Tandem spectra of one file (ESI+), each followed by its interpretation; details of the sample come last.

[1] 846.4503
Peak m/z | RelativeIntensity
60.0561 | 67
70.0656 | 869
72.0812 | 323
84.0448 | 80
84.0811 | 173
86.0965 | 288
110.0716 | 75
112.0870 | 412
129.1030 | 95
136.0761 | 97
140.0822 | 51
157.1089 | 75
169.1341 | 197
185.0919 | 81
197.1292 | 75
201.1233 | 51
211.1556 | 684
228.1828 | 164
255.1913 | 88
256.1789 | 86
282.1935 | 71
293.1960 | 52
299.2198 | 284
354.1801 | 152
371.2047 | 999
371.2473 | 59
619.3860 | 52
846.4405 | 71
Ion formula probably C36H62N9O14+. The selected precursor is its M+2 isotope peak. Elutes at 2.8 min.

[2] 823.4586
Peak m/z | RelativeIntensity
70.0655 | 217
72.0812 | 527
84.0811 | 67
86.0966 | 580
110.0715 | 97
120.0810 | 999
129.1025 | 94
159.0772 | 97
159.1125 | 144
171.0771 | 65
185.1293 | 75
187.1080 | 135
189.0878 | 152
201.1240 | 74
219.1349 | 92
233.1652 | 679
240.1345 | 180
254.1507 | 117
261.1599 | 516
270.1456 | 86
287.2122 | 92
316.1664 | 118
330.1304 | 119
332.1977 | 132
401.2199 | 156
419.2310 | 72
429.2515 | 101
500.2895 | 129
By mass alone: 171.0771 C7H11N2O3+, 129.1025 C6H13N2O+, 120.0810 C8H10N+, 110.0715 C5H8N3+, 86.0966 C5H12N+, 84.0811 C5H10N+, 72.0812 C4H10N+, 70.0655 C4H8N+. Commonly read as 120.0810 (phenylalanine immonium), 86.0966 (leucine or isoleucine immonium), 70.0655 (proline immonium), though other structures fit. Elutes at 3.1 min.

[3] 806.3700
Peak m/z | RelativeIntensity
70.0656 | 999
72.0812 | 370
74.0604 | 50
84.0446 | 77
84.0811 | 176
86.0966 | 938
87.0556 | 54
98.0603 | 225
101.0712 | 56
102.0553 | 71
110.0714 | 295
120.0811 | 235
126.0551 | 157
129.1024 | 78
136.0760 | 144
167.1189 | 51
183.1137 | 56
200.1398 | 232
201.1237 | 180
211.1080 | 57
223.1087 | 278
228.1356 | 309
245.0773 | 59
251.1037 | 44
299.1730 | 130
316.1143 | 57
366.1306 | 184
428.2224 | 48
By mass alone: 167.1189 C9H15N2O+, 136.0760 C8H10NO+, 120.0811 C8H10N+, 110.0714 C5H8N3+, 102.0553 C4H8NO2+, 101.0712 C4H9N2O+, 98.0603 C5H8NO+, 87.0556 C3H7N2O+, 86.0966 C5H12N+, 84.0811 C5H10N+, 84.0446 C4H6NO+, 72.0812 C4H10N+, 70.0656 C4H8N+. Commonly read as 120.0811 (phenylalanine immonium), 110.0714 (histidine immonium), 86.0966 (leucine or isoleucine immonium), though other structures fit. Elutes at 3.1 min.

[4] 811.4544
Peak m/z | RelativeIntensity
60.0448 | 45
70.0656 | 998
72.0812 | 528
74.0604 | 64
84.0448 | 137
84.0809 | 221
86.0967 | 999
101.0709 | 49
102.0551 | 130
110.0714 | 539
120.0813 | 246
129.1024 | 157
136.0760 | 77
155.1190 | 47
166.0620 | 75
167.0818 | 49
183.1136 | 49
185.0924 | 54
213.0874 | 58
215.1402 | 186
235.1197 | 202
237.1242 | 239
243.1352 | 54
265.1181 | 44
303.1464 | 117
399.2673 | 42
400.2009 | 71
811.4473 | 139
By mass alone: 136.0760 C8H10NO+, 120.0813 C8H10N+, 110.0714 C5H8N3+, 102.0551 C4H8NO2+, 86.0967 C5H12N+, 84.0809 C5H10N+, 84.0448 C4H6NO+, 74.0604 C3H8NO+, 72.0812 C4H10N+, 70.0656 C4H8N+. Commonly read as 120.0813 (phenylalanine immonium), 110.0714 (histidine immonium), 86.0967 (leucine or isoleucine immonium), though other structures fit. Elutes at 3.2 min.

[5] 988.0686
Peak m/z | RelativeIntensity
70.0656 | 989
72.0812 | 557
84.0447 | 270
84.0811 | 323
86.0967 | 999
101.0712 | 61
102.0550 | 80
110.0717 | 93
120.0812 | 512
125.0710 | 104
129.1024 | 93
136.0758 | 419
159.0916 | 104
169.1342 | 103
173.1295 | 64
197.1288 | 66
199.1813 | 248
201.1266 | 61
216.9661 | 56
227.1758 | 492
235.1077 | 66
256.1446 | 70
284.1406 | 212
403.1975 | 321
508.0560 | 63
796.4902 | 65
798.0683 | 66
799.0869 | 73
By mass alone: 169.1342 C9H17N2O+, 159.0916 C10H11N2+, 120.0812 C8H10N+, 102.0550 C4H8NO2+, 101.0712 C4H9N2O+, 86.0967 C5H12N+, 84.0811 C5H10N+, 84.0447 C4H6NO+, 72.0812 C4H10N+, 70.0656 C4H8N+. Commonly read as 120.0812 (phenylalanine immonium), 86.0967 (leucine or isoleucine immonium), 84.0811 (lysine or pipecolate immonium), though other structures fit. Elutes at 4.0 min.

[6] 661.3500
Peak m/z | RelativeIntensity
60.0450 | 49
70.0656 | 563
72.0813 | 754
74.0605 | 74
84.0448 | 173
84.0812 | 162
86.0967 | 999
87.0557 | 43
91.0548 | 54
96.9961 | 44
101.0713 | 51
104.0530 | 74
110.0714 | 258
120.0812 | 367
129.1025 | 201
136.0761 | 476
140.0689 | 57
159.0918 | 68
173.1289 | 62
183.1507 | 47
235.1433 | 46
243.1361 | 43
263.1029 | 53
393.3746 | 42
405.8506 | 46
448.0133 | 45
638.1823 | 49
By mass alone: 159.0918 C10H11N2+, 136.0761 C8H10NO+, 129.1025 C6H13N2O+, 120.0812 C8H10N+, 110.0714 C5H8N3+, 101.0713 C4H9N2O+, 91.0548 C7H7+, 86.0967 C5H12N+, 84.0812 C5H10N+, 84.0448 C4H6NO+, 74.0605 C3H8NO+, 72.0813 C4H10N+, 70.0656 C4H8N+. Commonly read as 136.0761 (tyrosine immonium), 120.0812 (phenylalanine immonium), 110.0714 (histidine immonium), though other structures fit. Elutes at 4.1 min.

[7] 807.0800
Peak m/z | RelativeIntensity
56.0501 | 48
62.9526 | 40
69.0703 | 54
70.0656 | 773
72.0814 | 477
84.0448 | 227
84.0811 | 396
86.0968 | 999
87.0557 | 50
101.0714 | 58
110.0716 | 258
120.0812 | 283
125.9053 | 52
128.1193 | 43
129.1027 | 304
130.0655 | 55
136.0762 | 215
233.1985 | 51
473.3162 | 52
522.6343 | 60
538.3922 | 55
By mass alone: 136.0762 C8H10NO+, 130.0655 C9H8N+, 129.1027 C6H13N2O+, 120.0812 C8H10N+, 101.0714 C4H9N2O+, 87.0557 C3H7N2O+, 86.0968 C5H12N+, 84.0811 C5H10N+, 84.0448 C4H6NO+, 72.0814 C4H10N+, 70.0656 C4H8N+, 69.0703 C5H9+. Commonly read as 136.0762 (tyrosine immonium), 120.0812 (phenylalanine immonium), 86.0968 (leucine or isoleucine immonium), though other structures fit. Elutes at 4.6 min.

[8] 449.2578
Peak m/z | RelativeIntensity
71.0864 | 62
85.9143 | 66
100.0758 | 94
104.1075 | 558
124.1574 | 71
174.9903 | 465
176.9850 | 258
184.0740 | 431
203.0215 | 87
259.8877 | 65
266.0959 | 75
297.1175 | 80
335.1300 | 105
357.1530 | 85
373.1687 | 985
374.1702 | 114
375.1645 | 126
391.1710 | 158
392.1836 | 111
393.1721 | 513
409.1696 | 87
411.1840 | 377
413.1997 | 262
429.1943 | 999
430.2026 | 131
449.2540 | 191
By mass alone: 104.1075 C5H14NO+, 71.0864 C5H11+. Commonly read as 104.1075 (choline), though other structures fit. Elutes at 5.7 min.

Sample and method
Organism: Mus musculus
Mass spectrometer: Q Exactive
Sample metadata: method: reverse phase C18, positive ESI, Q Exactive; material: colon; extract: methanol-water (1:1)
Data set: ABX 3D Mouse Plates 1-16
Keywords: 3DMouse
